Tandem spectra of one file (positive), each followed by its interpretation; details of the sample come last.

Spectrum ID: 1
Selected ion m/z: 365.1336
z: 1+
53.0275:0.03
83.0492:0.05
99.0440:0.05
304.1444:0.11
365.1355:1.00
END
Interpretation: Best ion formula, uncertain: C20H22NaO5+. This scan alone may not settle the call. (p = 0.59). Retention 81 s.
Peak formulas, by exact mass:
  83.0492 C5H7O+
  99.0440 C5H7O2+
  304.1444 C19H21NaO2+•
  365.1355 C20H22NaO5+ (precursor)

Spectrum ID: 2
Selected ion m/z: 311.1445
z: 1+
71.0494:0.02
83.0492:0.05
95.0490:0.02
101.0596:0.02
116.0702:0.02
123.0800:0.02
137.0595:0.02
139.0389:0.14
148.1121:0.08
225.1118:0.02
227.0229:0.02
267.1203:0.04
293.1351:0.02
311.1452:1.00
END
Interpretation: Best ion formula, uncertain: C14H24NaO6+. This scan alone may not settle the call. (p = 0.61). Retention 82 s.
Peak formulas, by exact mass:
  71.0494 C4H7O+
  83.0492 C5H7O+
  95.0490 C6H7O+
  101.0596 C5H9O2+
  137.0595 C8H9O2+
  139.0389 C7H7O3+
  225.1118 C12H17O4+ (loss of C2H7NaO2)
  267.1203 C12H20NaO5+ (loss of C2H4O)
  293.1351 C14H22NaO5+ (loss of H2O)
  311.1452 C14H24NaO6+ (precursor)

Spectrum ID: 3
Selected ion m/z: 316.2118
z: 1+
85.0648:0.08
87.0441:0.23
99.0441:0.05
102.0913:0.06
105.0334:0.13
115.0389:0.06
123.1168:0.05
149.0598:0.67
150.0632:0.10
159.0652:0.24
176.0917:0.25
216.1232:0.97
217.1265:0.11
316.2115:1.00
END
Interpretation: [M+H]+ of C16H29NO5; a weak lead is COC(=O)CCC(=O)OCCN1C(C)(C)CC(O)CC1(C)C or something close to it. (p = 0.52). Retention 84 s.
Peak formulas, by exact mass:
  85.0648 C5H9O+
  87.0441 C4H7O2+
  99.0441 C5H7O2+
  102.0913 C5H12NO+
  105.0334 C7H5O+
  115.0389 C5H7O3+
  123.1168 C9H15+
  149.0598 C9H9O2+
  159.0652 C7H11O4+
  176.0917 C7H14NO4+
  216.1232 C10H18NO4+
  316.2115 C16H30NO5+ (precursor)
Possible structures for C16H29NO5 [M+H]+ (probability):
  COC(=O)CCC(=O)OCCN1C(C)(C)CC(O)CC1(C)C 0.41
  C=C(CC(=O)OC)OOCCN1C(C)(C)CC(O)CC1(C)C 0.07
  COC(=O)CCC(=O)OCCN1C(C)(C)CCC(O)C1(C)C 0.05
  none of these 0.47

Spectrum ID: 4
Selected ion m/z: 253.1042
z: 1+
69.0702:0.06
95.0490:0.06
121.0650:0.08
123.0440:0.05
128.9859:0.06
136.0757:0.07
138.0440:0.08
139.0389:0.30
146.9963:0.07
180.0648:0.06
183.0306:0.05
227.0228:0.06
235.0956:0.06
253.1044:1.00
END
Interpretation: Likely formula C11H18O5 ([M+Na]+, ion C11H18NaO5+). This scan alone may not settle the call. (p = 0.87). Retention 85 s.
Peak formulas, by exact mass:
  69.0702 C5H9+
  95.0490 C6H7O+
  121.0650 C8H9O+
  123.0440 C7H7O2+
  139.0389 C7H7O3+
  253.1044 C11H18NaO5+ (precursor)

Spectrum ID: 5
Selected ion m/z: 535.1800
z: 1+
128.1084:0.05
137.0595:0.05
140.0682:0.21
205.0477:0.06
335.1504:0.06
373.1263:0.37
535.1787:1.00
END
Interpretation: Ion formula C24H32NaO12+; adduct and structure open. This scan alone may not settle the call. (p = 0.92). Retention 89 s.
Peak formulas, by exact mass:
  137.0595 C8H9O2+
  205.0477 C9H10NaO4+
  335.1504 C18H23O6+
  373.1263 C18H22NaO7+
  535.1787 C24H32NaO12+ (precursor)

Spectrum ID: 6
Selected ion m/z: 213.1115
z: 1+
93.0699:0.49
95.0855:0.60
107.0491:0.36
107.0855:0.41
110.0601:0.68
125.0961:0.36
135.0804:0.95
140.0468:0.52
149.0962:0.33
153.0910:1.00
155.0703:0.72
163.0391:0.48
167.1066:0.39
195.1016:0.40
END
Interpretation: Ion formula C11H17O4+; adduct and structure open. This scan alone may not settle the call. (p = 0.97). Retention 91 s.
Peak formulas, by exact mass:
  93.0699 C7H9+
  95.0855 C7H11+
  107.0491 C7H7O+
  107.0855 C8H11+
  135.0804 C9H11O+ (loss of C2H6O3)
  140.0468 C7H8O3+•
  149.0962 C10H13O+ (loss of CH2O2 + H2O)
  153.0910 C9H13O2+ (loss of C2H4O2)
  155.0703 C8H11O3+ (loss of C3H6O)
  167.1066 C10H15O2+ (loss of CH2O2)
  195.1016 C11H15O3+ (loss of H2O)

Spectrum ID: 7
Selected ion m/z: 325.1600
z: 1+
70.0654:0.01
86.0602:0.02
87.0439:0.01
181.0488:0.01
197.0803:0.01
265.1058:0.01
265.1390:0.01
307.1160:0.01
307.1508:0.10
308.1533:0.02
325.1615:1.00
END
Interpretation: Best ion formula, uncertain: C15H26NaO6+. (p = 0.78). Retention 92 s.
Peak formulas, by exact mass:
  87.0439 C4H7O2+
  197.0803 C10H13O4+
  265.1058 C12H18NaO5+ (loss of C3H8O)
  307.1508 C15H24NaO5+ (loss of H2O)
  325.1615 C15H26NaO6+ (precursor)

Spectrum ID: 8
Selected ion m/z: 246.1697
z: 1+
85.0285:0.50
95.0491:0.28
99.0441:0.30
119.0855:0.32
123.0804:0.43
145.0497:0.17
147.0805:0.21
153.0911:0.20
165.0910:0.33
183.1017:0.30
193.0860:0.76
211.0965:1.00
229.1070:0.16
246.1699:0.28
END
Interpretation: Likely formula C12H20O4 ([M+NH4]+, ion C12H24NO4+). This scan alone may not settle the call. (p = 0.91). Retention 95 s.
Peak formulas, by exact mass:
  85.0285 C4H5O2+
  95.0491 C6H7O+
  99.0441 C5H7O2+
  119.0855 C9H11+
  145.0497 C6H9O4+
  147.0805 C10H11O+ (loss of C2H13NO3)
  153.0911 C9H13O2+ (loss of C3H11NO2)
  165.0910 C10H13O2+ (loss of C2H11NO2)
  183.1017 C10H15O3+ (loss of C2H9NO)
  246.1699 C12H24NO4+ (precursor)
Possible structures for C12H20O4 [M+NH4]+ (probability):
  CC(=O)CCC(=O)CCCCCCC(=O)O (in silico) 0.10
  none of these 0.90

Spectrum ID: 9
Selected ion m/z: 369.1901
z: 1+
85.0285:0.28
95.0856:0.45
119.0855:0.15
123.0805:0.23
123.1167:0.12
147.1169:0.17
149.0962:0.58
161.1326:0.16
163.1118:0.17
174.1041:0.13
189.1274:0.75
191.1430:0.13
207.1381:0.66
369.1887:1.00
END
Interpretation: Ion formula C19H29O7+; adduct and structure open. This scan alone may not settle the call. (p = 0.94). Retention 105 s.
Peak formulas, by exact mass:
  85.0285 C4H5O2+
  95.0856 C7H11+
  119.0855 C9H11+
  123.1167 C9H15+
  147.1169 C11H15+
  149.0962 C10H13O+
  161.1326 C12H17+
  163.1118 C11H15O+
  174.1041 C12H14O+•
  189.1274 C13H17O+
  191.1430 C13H19O+
  207.1381 C13H19O2+
  369.1887 C19H29O7+ (precursor)

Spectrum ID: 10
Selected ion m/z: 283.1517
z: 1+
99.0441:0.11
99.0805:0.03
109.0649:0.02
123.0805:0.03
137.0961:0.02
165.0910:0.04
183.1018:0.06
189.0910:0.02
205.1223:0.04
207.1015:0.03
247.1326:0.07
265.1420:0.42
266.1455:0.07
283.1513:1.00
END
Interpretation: Losses from the precursor: H2O to 265.1420. Formula candidates: C13H24NaO5+ (score 0.17, explains 84%). Retention 106 s.

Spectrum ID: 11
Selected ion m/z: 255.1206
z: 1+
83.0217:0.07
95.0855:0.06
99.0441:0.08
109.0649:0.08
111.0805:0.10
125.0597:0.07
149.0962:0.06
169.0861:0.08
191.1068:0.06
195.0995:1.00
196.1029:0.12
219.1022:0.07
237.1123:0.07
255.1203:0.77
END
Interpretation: Best ion formula, uncertain: C11H20NaO5+. (p = 0.74). Retention 112 s.
Peak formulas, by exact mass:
  95.0855 C7H11+
  99.0441 C5H7O2+
  109.0649 C7H9O+
  111.0805 C7H11O+
  125.0597 C7H9O2+
  149.0962 C10H13O+
  169.0861 C9H13O3+ (loss of C2H7NaO2)
  195.0995 C9H16NaO3+ (loss of C2H4O2)
  255.1203 C11H20NaO5+ (precursor)

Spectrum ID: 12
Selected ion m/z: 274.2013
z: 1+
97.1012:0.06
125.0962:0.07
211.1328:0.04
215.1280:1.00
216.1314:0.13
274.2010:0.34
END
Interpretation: Likely formula C14H28NO4 ([M]+, ion C14H28NO4+). (p = 0.85). Retention 115 s.
Peak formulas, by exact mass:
  97.1012 C7H13+
  211.1328 C12H19O3+ (loss of C2H9NO)
  215.1280 C11H19O4+ (loss of C3H9N)
  274.2010 C14H28NO4+ (precursor)
Possible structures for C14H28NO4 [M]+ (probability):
  2-(8-carboxyoctanoyloxy)ethyl-trimethylazanium, C[N+](C)(C)CCOC(=O)CCCCCCCC(=O)O (in silico) 0.11
  none of these 0.89

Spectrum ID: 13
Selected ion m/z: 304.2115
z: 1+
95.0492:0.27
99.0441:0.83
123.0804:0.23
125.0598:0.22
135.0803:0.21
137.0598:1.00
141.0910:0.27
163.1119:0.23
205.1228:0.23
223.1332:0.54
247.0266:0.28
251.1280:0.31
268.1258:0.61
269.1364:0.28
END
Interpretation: Best ion formula, uncertain: C15H30NO5+. This ion alone may not settle the call. (p = 0.66). Retention 115 s.
Peak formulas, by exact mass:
  95.0492 C6H7O+
  99.0441 C5H7O2+
  125.0598 C7H9O2+
  135.0803 C9H11O+
  137.0598 C8H9O2+
  141.0910 C8H13O2+
  163.1119 C11H15O+
  205.1228 C13H17O2+ (loss of C2H13NO3)
  223.1332 C13H19O3+ (loss of C2H11NO2)

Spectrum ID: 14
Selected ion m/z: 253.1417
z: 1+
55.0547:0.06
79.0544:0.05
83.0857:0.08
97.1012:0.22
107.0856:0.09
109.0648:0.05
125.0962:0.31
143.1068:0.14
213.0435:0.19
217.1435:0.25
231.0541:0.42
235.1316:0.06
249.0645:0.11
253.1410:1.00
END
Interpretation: Losses from the precursor: H2O to 235.1316. Low-mass fragments fit 107.0856 C8H11+, 97.1012 C7H13+, 83.0857 C6H11+, 79.0544 C6H7+, 55.0547 C4H7+. Retention 116 s.

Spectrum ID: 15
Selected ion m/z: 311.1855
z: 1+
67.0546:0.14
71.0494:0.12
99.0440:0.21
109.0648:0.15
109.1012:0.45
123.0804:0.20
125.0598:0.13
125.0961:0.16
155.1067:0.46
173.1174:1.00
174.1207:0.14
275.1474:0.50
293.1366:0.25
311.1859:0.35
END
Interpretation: Best ion formula, uncertain: C17H27O5+. This ion alone may not settle the call. (p = 0.89). Retention 121 s.
Peak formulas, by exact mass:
  67.0546 C5H7+
  71.0494 C4H7O+
  99.0440 C5H7O2+
  109.0648 C7H9O+
  109.1012 C8H13+
  125.0598 C7H9O2+
  155.1067 C9H15O2+
  173.1174 C9H17O3+
  311.1859 C17H27O5+ (precursor)

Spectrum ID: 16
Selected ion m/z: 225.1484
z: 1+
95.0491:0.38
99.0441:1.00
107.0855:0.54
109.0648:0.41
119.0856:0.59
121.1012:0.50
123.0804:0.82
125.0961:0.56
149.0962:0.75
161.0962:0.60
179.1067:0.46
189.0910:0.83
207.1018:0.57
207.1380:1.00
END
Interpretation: Likely formula C13H20O3 ([M+H]+, ion C13H21O3+). (p = 0.89). Retention 125 s.
Peak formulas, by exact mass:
  95.0491 C6H7O+
  99.0441 C5H7O2+
  107.0855 C8H11+
  109.0648 C7H9O+
  119.0856 C9H11+
  149.0962 C10H13O+ (loss of C3H8O2)
  161.0962 C11H13O+ (loss of C2H8O2)
  179.1067 C11H15O2+ (loss of C2H6O)
  207.1380 C13H19O2+ (loss of H2O)

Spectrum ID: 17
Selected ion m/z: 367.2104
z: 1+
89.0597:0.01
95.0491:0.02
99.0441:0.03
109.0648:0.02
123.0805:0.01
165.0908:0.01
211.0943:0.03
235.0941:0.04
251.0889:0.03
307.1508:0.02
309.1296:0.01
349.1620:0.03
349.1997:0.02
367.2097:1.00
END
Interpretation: Likely formula C20H30O6 ([M+H]+, ion C20H31O6+). This scan alone may not settle the call. (p = 0.75). Retention 125 s.
Peak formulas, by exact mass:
  89.0597 C4H9O2+
  95.0491 C6H7O+
  99.0441 C5H7O2+
  109.0648 C7H9O+
  165.0908 C10H13O2+
  349.1997 C20H29O5+ (loss of H2O)
  367.2097 C20H31O6+ (precursor)

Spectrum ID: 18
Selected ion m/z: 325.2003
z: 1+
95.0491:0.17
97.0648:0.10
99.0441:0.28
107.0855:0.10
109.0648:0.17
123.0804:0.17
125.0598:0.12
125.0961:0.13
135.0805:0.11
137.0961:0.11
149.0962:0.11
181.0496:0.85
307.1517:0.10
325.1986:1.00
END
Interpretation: Formula candidates: C18H29O5+ (score 0.90, explains 96%). Assuming C18H29O5+: peaks explained: 181.0496 C9H9O4+, 149.0962 C10H13O+, 137.0961 C9H13O+, 135.0805 C9H11O+, 125.0598 C7H9O2+, 109.0648 C7H9O+, 107.0855 C8H11+, 99.0441 C5H7O2+, 97.0648 C6H9O+, 95.0491 C6H7O+. Retention 126 s.

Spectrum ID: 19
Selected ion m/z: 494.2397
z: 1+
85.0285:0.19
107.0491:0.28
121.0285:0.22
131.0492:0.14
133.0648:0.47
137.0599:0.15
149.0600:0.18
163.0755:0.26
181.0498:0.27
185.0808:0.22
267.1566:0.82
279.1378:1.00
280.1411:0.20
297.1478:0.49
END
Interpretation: Likely formula C25H32O9 ([M+NH4]+, ion C25H36NO9+). (p = 0.95). Retention 127 s.
Peak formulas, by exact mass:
  85.0285 C4H5O2+
  107.0491 C7H7O+
  121.0285 C7H5O2+
  131.0492 C9H7O+
  133.0648 C9H9O+
  137.0599 C8H9O2+
  149.0600 C9H9O2+
  163.0755 C10H11O2+
  181.0498 C9H9O4+
  185.0808 C9H13O4+
  297.1478 C19H21O3+

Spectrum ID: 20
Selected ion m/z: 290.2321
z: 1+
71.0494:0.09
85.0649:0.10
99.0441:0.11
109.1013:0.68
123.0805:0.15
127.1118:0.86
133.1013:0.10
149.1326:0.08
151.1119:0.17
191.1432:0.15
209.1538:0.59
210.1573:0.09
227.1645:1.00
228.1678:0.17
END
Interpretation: Likely formula C15H28O4 ([M+NH4]+, ion C15H32NO4+). (p = 0.85). Retention 129 s.
Peak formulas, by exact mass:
  71.0494 C4H7O+
  85.0649 C5H9O+
  99.0441 C5H7O2+
  109.1013 C8H13+
  127.1118 C8H15O+
  133.1013 C10H13+
  149.1326 C11H17+
  151.1119 C10H15O+
  191.1432 C13H19O+ (loss of C2H13NO3)
  209.1538 C13H21O2+ (loss of C2H11NO2)
  227.1645 C13H23O3+ (loss of C2H9NO)

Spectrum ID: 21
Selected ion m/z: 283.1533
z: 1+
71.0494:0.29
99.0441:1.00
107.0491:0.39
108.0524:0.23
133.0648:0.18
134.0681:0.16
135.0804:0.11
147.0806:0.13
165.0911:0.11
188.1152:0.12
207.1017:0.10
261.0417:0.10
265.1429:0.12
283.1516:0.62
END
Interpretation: Losses from the precursor: H2O to 265.1429. Formula candidates: C15H23O5+ (score 0.81, explains 77%). Assuming C15H23O5+: main product ions: 265.1429 C15H21O4+, 207.1017 C12H15O3+, 165.0911 C10H13O2+, 147.0806 C10H11O+, 135.0804 C9H11O+, 133.0648 C9H9O+, 107.0491 C7H7O+, 99.0441 C5H7O2+, 71.0494 C4H7O+. Retention 133 s.

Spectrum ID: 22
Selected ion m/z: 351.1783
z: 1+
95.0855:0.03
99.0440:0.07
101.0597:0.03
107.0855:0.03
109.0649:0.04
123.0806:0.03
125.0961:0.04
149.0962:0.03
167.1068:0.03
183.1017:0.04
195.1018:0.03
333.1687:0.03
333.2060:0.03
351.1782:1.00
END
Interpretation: Likely formula C17H28O6 ([M+Na]+, ion C17H28NaO6+). (p = 0.90). Retention 133 s.
Peak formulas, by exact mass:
  95.0855 C7H11+
  99.0440 C5H7O2+
  101.0597 C5H9O2+
  107.0855 C8H11+
  109.0649 C7H9O+
  149.0962 C10H13O+
  167.1068 C10H15O2+
  183.1017 C10H15O3+
  195.1018 C11H15O3+
  333.1687 C17H26NaO5+ (loss of H2O)
  351.1782 C17H28NaO6+ (precursor)

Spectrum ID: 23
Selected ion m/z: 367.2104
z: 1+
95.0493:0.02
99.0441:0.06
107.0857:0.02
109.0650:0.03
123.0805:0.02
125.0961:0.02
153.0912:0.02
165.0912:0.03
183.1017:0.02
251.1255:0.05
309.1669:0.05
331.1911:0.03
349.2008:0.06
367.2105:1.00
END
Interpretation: Probably not a sample metabolite as such: magnesium adduct ion, MgC16H36O5Cl+. (p = 0.67). Retention 136 s.

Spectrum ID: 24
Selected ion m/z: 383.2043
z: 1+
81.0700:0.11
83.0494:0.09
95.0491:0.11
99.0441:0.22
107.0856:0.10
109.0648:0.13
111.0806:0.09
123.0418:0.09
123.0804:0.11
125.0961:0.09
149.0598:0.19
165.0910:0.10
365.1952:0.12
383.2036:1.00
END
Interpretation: Losses from the precursor: H2O to 365.1952. Formula candidates: C20H31O7+ (score 0.63, explains 95%); C18H32NaO7+ (score 0.19, explains 100%). Assuming C20H31O7+: fragments: 365.1952 C20H29O6+, 165.0910 C10H13O2+, 149.0598 C9H9O2+, 111.0806 C7H11O+, 109.0648 C7H9O+, 107.0856 C8H11+, 99.0441 C5H7O2+, 95.0491 C6H7O+, 83.0494 C5H7O+, 81.0700 C6H9+. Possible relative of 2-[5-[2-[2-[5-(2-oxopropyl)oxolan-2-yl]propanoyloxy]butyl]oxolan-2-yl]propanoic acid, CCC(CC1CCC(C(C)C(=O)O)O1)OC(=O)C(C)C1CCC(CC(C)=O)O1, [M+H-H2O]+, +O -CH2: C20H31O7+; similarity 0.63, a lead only. Retention 140 s.

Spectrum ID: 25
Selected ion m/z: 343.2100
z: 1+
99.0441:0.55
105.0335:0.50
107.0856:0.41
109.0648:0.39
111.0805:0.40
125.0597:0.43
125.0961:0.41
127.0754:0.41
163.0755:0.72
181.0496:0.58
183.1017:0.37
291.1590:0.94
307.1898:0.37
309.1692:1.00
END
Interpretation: Likely formula C18H30O6 ([M+H]+, ion C18H31O6+). (p = 0.81). Retention 146 s.
Peak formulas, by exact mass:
  99.0441 C5H7O2+
  105.0335 C7H5O+
  107.0856 C8H11+
  109.0648 C7H9O+
  111.0805 C7H11O+
  125.0597 C7H9O2+
  127.0754 C7H11O2+
  163.0755 C10H11O2+
  181.0496 C9H9O4+
  183.1017 C10H15O3+
  291.1590 C17H23O4+ (loss of CH8O2)
  307.1898 C18H27O4+ (loss of 2 H2O)
  309.1692 C17H25O5+ (loss of CH6O)

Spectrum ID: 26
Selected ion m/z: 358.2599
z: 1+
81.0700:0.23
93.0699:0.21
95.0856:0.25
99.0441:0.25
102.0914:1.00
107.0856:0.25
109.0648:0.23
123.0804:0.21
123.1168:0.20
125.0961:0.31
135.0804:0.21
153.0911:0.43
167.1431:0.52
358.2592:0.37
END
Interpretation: Best ion formula, uncertain: C19H36NO5+. (p = 0.56). Retention 147 s.
Peak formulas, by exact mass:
  81.0700 C6H9+
  93.0699 C7H9+
  95.0856 C7H11+
  99.0441 C5H7O2+
  102.0914 C5H12NO+
  107.0856 C8H11+
  109.0648 C7H9O+
  123.1168 C9H15+
  135.0804 C9H11O+
  153.0911 C9H13O2+
  167.1431 C11H19O+
  358.2592 C19H36NO5+ (precursor)

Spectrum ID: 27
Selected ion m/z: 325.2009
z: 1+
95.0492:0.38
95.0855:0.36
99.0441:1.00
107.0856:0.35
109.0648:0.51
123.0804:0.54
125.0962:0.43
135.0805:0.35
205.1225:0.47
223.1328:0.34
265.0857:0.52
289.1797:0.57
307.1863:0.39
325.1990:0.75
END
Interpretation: Best ion formula, uncertain: C18H29O5+. (p = 0.88). Retention 149 s.
Peak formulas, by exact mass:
  95.0492 C6H7O+
  95.0855 C7H11+
  99.0441 C5H7O2+
  107.0856 C8H11+
  109.0648 C7H9O+
  135.0805 C9H11O+
  205.1225 C13H17O2+
  223.1328 C13H19O3+
  289.1797 C18H25O3+ (loss of 2 H2O)
  325.1990 C18H29O5+ (precursor)

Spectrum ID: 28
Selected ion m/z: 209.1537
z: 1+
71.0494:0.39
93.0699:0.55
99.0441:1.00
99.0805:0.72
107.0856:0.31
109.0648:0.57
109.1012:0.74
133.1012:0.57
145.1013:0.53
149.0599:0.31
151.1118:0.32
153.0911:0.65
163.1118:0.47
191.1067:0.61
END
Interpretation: Likely formula C13H20O2 ([M+H]+, ion C13H21O2+). (p = 0.81). Retention 149 s.
Peak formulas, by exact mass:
  71.0494 C4H7O+
  93.0699 C7H9+
  99.0441 C5H7O2+
  99.0805 C6H11O+
  107.0856 C8H11+
  109.0648 C7H9O+
  109.1012 C8H13+
  133.1012 C10H13+ (loss of C3H8O2)
  145.1013 C11H13+ (loss of C2H8O2)
  151.1118 C10H15O+ (loss of C3H6O)
  153.0911 C9H13O2+ (loss of C4H8)
  163.1118 C11H15O+ (loss of C2H6O)

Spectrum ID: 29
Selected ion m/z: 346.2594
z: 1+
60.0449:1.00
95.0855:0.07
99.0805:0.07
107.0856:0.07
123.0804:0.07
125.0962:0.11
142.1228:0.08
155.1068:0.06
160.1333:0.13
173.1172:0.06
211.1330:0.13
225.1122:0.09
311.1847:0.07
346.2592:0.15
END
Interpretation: Best ion formula, uncertain: C18H36NO5+. This scan alone may not settle the call. (p = 0.75). Retention 150 s.
Peak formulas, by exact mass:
  95.0855 C7H11+
  99.0805 C6H11O+
  107.0856 C8H11+
  155.1068 C9H15O2+
  160.1333 C8H18NO2+
  173.1172 C9H17O3+
  346.2592 C18H36NO5+ (precursor)

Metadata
Organism or sample type: Homo sapiens
MS platform: Q Exactive
Study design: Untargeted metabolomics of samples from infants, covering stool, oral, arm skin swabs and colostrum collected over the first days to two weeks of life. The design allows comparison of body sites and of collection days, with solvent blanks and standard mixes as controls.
Time: day 7
Extract: ethanol-water (9:1)
Method: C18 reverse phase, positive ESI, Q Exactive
Material: oral cavity swab
